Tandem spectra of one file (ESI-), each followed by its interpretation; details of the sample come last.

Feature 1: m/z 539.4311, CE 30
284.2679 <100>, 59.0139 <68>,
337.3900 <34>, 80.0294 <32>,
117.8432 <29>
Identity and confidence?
Best ion formula, uncertain: C32H59O6-. This scan alone may not settle the call. The spectrum may be mixed. RT = 3.8 min

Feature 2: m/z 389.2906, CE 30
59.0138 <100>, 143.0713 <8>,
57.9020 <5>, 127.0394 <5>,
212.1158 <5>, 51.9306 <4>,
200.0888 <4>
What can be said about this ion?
Best ion formula, uncertain: C21H41O6-. (p = 0.67) The spectrum may be mixed. RT = 3.8 min.
Assigned peaks: m/z 59.0138 C2H3O2-; m/z 127.0394 C6H7O3-; m/z 143.0713 C7H11O3-

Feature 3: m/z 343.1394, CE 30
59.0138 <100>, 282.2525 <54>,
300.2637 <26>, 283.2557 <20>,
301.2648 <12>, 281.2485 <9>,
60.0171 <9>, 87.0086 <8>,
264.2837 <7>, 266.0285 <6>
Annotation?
Ion formula C16H23O8-; adduct and structure open. This scan alone may not settle the call. Much of the strong signal is not assigned to this ion. The spectrum may be mixed. RT = 3.8 min

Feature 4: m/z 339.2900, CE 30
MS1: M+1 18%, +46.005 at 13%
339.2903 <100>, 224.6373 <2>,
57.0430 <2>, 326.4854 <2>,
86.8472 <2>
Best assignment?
Best ion formula, uncertain: C21H39O3-. This scan alone may not settle the call. RT = 3.8 min

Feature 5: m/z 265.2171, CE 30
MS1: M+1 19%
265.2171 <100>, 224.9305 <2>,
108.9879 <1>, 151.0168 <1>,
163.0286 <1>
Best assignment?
Ion formula C17H29O2-; adduct and structure open. This scan alone may not settle the call. RT = 3.8 min

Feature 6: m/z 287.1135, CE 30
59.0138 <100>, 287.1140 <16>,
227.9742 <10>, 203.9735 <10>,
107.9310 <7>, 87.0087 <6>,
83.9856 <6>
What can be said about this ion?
Best ion formula, uncertain: C13H19O7-. (p = 0.56) The spectrum may be mixed. RT = 3.8 min.
Assigned peaks: m/z 59.0138 C2H3O2-; m/z 87.0087 C3H3O3-; m/z 287.1140 precursor

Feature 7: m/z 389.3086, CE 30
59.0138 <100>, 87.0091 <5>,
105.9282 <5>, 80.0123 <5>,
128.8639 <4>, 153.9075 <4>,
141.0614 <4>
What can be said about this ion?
Ion formula C21H42NO5-; adduct and structure open. What was isolated is the M+1 isotope of that ion. (p = 0.91) The spectrum may be mixed. RT = 3.8 min

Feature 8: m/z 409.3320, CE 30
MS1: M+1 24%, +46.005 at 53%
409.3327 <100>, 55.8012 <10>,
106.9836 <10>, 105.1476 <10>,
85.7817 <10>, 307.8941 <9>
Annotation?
Best ion formula, uncertain: C25H45O4-. This scan alone may not settle the call. RT = 3.8 min

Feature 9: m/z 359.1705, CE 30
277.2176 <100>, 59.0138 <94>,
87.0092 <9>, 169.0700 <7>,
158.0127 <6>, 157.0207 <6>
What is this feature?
Ion formula C17H27O8-; adduct and structure open. This scan alone may not settle the call. Much of the strong signal is not assigned to this ion. The spectrum may be mixed. RT = 3.8 min

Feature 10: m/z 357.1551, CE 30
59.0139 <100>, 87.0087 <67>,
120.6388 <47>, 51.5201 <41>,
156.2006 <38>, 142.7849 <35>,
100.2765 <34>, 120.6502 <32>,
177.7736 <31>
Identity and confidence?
Ion formula C17H25O8-; adduct and structure open. Much of the strong signal is not assigned to this ion. The spectrum may be mixed. RT = 3.8 min

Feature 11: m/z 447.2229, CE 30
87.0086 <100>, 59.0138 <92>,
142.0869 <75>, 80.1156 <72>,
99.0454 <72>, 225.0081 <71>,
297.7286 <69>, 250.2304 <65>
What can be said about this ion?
Best ion formula, uncertain: C21H35O10-. (p = 0.77) The spectrum may be mixed. RT = 3.8 min.
Assigned peaks: m/z 59.0138 C2H3O2-; m/z 87.0086 C3H3O3-; m/z 99.0454 C5H7O2-

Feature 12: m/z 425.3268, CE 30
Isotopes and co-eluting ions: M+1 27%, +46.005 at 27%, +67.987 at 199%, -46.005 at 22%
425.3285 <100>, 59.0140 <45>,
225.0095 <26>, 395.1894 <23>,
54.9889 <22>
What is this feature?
Best ion formula, uncertain: C25H45O5-. RT = 3.8 min

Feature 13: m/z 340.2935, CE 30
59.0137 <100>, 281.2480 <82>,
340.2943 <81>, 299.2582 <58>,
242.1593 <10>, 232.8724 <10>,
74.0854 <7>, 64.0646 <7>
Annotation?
Best ion formula, uncertain: C21H39O3-. What was isolated is the M+1 isotope of that ion. (p = 0.82). RT = 3.8 min

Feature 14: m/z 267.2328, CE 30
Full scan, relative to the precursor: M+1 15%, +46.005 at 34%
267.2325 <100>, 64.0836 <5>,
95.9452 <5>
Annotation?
Ion formula C17H31O2-; adduct and structure open. This scan alone may not settle the call. RT = 3.8 min

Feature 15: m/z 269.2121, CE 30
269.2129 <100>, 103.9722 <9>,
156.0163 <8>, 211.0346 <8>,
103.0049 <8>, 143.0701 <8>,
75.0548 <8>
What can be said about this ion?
Best ion formula, uncertain: C16H29O3-. This scan alone may not settle the call. The spectrum may be mixed. RT = 3.8 min

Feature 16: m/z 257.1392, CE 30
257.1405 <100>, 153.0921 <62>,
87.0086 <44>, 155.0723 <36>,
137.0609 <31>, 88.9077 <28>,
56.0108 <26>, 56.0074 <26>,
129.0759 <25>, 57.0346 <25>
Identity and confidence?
Ion formula C13H21O5-; adduct and structure open. This scan alone may not settle the call. (p = 0.92) The spectrum may be mixed. RT = 3.8 min.
Assigned peaks: m/z 57.0346 C3H5O-; m/z 87.0086 C3H3O3-; m/z 137.0609 C8H9O2-; m/z 153.0921 C9H13O2-; m/z 257.1405 precursor
Chance of each structure for C13H22O5 [M-H]-: 1-(4-oxopentoxy)-5-(2-oxopropoxy)pentan-2-one, CC(=O)CCCOCC(=O)CCCOCC(C)=O: 4%; CC1=CC(=O)CC(C)(C)C1(O)C(O)C(O)C(C)O: 3%; other: 93%

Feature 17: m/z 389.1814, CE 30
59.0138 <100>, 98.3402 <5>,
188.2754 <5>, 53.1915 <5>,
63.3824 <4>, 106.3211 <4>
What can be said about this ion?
Ion formula C18H29O9-; adduct and structure open. This scan alone may not settle the call. (p = 0.97) The spectrum may be mixed. RT = 3.8 min.
Assigned peaks: m/z 59.0138 C2H3O2-

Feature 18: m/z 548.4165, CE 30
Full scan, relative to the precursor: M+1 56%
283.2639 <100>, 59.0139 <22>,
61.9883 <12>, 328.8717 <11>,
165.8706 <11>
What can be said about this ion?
Candidate ion formulas, none certain: C29H58NO8-, score 0.70. Assuming C29H58NO8-: assigned ions: 283.2639 C18H35O2-, 59.0139 C2H3O2-. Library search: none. RT = 3.8 min

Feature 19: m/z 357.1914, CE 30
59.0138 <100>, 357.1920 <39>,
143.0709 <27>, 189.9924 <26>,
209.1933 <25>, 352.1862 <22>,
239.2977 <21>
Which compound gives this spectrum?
Best ion formula, uncertain: C18H29O7-. (p = 0.61) The spectrum may be mixed. RT = 3.8 min.
Assigned peaks: m/z 59.0138 C2H3O2-; m/z 143.0709 C7H11O3-; m/z 357.1920 precursor

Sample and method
Instrument: Thermo Orbitrap ID-X Tribrid
Preparation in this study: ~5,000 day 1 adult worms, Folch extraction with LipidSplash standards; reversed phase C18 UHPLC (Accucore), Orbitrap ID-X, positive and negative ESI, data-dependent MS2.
Method: negative mode lipidomics, C18
Run type: pooled QC
Sample: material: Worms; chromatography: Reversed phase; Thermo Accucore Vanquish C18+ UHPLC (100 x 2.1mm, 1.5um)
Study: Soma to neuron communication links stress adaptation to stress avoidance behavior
